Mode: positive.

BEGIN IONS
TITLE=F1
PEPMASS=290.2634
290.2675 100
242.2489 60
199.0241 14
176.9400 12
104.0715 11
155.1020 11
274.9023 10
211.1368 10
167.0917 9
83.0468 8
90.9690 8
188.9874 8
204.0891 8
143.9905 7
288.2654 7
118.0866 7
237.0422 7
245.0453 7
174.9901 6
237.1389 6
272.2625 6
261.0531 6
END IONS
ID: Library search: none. No confident formula. It comes off at 290 s.

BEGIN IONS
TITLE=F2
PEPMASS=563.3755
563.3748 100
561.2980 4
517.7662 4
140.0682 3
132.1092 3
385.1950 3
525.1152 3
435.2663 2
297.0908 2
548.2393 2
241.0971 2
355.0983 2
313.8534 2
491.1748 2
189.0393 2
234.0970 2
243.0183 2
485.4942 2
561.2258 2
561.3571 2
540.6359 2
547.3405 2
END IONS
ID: Composition C27H56NaO10+; not identified further. Another ion of the same compound would help confirm this. It comes off at 276 s.

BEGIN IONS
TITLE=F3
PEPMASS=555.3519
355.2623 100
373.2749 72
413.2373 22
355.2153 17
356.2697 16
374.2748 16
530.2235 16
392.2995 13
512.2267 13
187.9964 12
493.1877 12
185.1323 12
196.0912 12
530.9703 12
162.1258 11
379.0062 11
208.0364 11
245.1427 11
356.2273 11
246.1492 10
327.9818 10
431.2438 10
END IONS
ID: Tentative composition C30H51O9+. Some main peaks are unassigned, so the spectrum may be mixed. It comes off at 270 s.

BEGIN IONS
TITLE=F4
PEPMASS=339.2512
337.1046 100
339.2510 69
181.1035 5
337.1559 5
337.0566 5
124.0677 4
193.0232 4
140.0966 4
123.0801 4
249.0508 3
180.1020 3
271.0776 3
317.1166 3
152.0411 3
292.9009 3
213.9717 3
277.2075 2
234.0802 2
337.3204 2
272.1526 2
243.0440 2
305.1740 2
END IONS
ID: Tentative composition C18H36NaO4+. This scan alone may not settle the call. It comes off at 284 s.

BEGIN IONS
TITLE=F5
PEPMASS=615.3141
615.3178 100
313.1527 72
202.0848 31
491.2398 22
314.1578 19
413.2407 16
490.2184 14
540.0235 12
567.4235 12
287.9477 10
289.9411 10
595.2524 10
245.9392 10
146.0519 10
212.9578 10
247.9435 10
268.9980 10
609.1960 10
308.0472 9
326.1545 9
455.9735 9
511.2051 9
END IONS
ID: Composition C33H44N4NaO6+; not identified further. This scan alone may not settle the call. It comes off at 278 s.

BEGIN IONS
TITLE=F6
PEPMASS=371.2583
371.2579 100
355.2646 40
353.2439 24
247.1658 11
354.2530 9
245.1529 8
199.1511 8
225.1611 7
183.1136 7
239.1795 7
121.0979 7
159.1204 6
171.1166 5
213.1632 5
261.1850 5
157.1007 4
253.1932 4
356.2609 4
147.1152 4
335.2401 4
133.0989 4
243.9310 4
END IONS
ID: Composition C24H35O3+; not identified further. It comes off at 272 s.

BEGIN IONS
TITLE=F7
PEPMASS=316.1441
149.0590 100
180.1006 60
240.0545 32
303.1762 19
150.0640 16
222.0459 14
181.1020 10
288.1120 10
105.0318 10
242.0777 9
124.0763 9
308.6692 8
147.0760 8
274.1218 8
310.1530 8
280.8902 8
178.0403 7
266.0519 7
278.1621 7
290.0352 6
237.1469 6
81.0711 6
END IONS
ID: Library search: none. No confident formula. Fragments with one fitting formula: 147.0760 C5H11N2O3+, 81.0711 C6H9+. It comes off at 281 s.

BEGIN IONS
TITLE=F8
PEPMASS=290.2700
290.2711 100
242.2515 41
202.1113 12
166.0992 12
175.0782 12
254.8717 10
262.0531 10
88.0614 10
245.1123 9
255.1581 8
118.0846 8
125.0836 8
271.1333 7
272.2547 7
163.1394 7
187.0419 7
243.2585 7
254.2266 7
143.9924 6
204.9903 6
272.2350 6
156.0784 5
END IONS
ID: Tentative composition C16H36NO3+. This scan alone may not settle the call. It comes off at 282 s.

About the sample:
Species: Homo sapiens
Instrument: impact
Extract: ethanol-water (9:1)
Material: feces
Clinical group: healthy
Time: day 18
Method: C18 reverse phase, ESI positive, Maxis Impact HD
Dataset: Malawi Legume Study
Keywords: Stool, metabolomics
MassIVE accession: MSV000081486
